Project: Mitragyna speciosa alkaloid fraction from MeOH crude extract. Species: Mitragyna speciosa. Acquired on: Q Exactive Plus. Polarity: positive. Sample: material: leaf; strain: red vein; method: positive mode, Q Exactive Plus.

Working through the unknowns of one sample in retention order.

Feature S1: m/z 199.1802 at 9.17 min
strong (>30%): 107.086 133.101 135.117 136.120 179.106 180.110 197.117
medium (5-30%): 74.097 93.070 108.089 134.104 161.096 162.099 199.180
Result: Best ion formula, uncertain: C11H23N2O+. This scan alone may not settle the call. Much of the strong signal is not assigned to this ion.

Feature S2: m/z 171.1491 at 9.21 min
strong (>30%): 72.045 [C3H6NO+ (C6H13N lost)] 89.071 [C3H9N2O+ (C6H10 lost)] 171.149 [C9H19N2O+ (precursor)]
medium (5-30%): 83.086 [C6H11+ (C3H8N2O lost)] 148.977
weak (<5%): 55.055 [C4H7+] 88.953
Result: Likely formula C9H18N2O ([M+H]+, ion C9H19N2O+).
Possible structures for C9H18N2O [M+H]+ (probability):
3-Cyclohexyl-1,1-dimethylurea, CN(C)C(=O)NC1CCCCC1: 0.14
none of these: 0.86

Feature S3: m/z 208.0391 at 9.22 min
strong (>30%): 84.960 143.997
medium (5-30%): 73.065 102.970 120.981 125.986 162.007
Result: Reads as calcium adduct ion (CaC7H10N3O2+).

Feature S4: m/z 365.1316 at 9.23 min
strong (>30%): 305.129 [C19H17N2O2+ (C2H4S lost)]
medium (5-30%): 91.015 306.131 311.942
Result: Best ion formula, uncertain: C21H21N2O2S+.
Possible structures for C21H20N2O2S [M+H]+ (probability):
C=CSNc1cc2c(c(-c3cn(C)c(=O)c4ccccc34)c1)OCCC2: 0.26
C=CSNc1ccc(OC2CC2)c(-c2cn(C)c(=O)c3ccccc23)c1: 0.16
none of these: 0.58

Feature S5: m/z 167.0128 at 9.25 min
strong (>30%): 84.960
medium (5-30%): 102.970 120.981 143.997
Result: Reads as inorganic or metal-containing ion.

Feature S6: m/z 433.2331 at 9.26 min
strong (>30%): 89.060 433.234 [C23H33N2O6+ (precursor)]
medium (5-30%): 98.060 [C5H8NO+] 110.096 [C7H12N+] 124.075 [C7H10NO+] 133.086 152.107 [C9H14NO+] 157.858 190.086 [C11H12NO2+] 271.144 [C16H19N2O2+] 383.195 [C22H27N2O4+ (CH6O2 lost)] 401.207 [C22H29N2O5+ (CH4O lost)] 402.211 415.260
Result: Best ion formula, uncertain: C23H33N2O6+.

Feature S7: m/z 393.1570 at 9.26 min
strong (>30%): 149.023 [C8H5O3+] 393.157 [C21H26KN2O3+ (precursor)]
medium (5-30%): 57.070 [C4H9+] 71.086 [C5H11+] 150.026 167.034
Result: Likely Yohimbine, COC(=O)C1C(O)CCC2CN3CCc4c([nH]c5ccccc45)C3CC21 (C21H26N2O3, [M+K]+). Another ion of the same compound would help confirm this.

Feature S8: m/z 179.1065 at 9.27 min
strong (>30%): 133.101 [C10H13+ (CH2O2 lost)] 179.107 [C11H15O2+ (precursor)]
medium (5-30%): 58.066 88.022 91.055 [C7H7+ (C4H8O2 lost)] 93.070 [C7H9+ (C4H6O2 lost)] 105.070 [C8H9+ (C3H6O2 lost)] 107.086 [C8H11+ (C3H4O2 lost)] 119.049 [C8H7O+ (C3H8O lost)] 161.096 [C11H13O+ (H2O lost)]
weak (<5%): 121.065 [C8H9O+ (C3H6O lost)] 123.080 [C8H11O+ (C3H4O lost)] 134.104 140.068
Result: Likely formula C11H14O2 ([M+H]+, ion C11H15O2+).

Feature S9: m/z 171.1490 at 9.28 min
strong (>30%): 72.045 [C3H6NO+ (C6H13N lost)] 89.071 [C3H9N2O+ (C6H10 lost)] 171.149 [C9H19N2O+ (precursor)]
medium (5-30%): 83.086 [C6H11+ (C3H8N2O lost)] 148.977
weak (<5%): 55.055 [C4H7+] 88.953
Result: Likely formula C9H18N2O ([M+H]+, ion C9H19N2O+).
Possible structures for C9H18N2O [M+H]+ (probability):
3-Cyclohexyl-1,1-dimethylurea, CN(C)C(=O)NC1CCCCC1: 0.14
none of these: 0.86

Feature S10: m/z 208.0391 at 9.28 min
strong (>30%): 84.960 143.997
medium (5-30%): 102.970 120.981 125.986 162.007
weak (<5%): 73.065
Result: Reads as calcium adduct ion (CaC7H10N3O2+).

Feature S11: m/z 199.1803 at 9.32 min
strong (>30%): 74.097 [C4H12N+] 100.076 [C5H10NO+ (C6H13N lost)] 199.180 [C11H23N2O+ (precursor)]
medium (5-30%): 72.045 [C3H6NO+] 83.086 [C6H11+] 107.086 [C8H11+ (C3H12N2O lost)] 114.055 133.101 135.117 [C10H15+ (CH8N2O lost)] 136.120 161.096 179.107 180.110 197.117
Result: Likely formula C11H22N2O ([M+H]+, ion C11H23N2O+). Class: Organic carbonic acids and derivatives.
Possible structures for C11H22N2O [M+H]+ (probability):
3-cyclohexyl-1,1-diethylurea, CCN(CC)C(=O)NC1CCCCC1: 0.18
none of these: 0.82

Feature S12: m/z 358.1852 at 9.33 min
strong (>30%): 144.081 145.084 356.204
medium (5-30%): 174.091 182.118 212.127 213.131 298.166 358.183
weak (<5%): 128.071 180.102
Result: Mass differences fit C2H4O2 to 298.166. Low-mass fragments fit 144.081 C10H10N+. No formula scored well. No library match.

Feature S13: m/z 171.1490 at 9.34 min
strong (>30%): 72.045 [C3H6NO+ (C6H13N lost)] 89.071 [C3H9N2O+ (C6H10 lost)] 171.149 [C9H19N2O+ (precursor)]
medium (5-30%): 83.086 [C6H11+ (C3H8N2O lost)] 148.977
weak (<5%): 55.055 [C4H7+] 88.953
Result: Likely formula C9H18N2O ([M+H]+, ion C9H19N2O+).
Possible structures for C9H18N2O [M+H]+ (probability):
3-Cyclohexyl-1,1-dimethylurea, CN(C)C(=O)NC1CCCCC1: 0.14
none of these: 0.86

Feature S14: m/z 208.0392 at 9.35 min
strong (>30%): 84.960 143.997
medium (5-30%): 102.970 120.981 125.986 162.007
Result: Reads as calcium adduct ion (CaC7H10N3O2+).

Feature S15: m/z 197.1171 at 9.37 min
strong (>30%): 74.097 100.076 135.117 [C10H15+ (CH2O3 lost)] 179.107 [C11H15O2+ (H2O lost)] 197.117 [C11H17O3+ (precursor)]
medium (5-30%): 72.045 83.086 [C6H11+] 89.060 93.070 [C7H9+] 107.086 [C8H11+ (C3H6O3 lost)] 133.101 [C10H13+ (CH2O2 + H2O lost)] 161.096 [C11H13O+ (2 H2O lost)] 180.110
weak (<5%): 195.121
Result: Ion formula C11H17O3+; adduct and structure open.
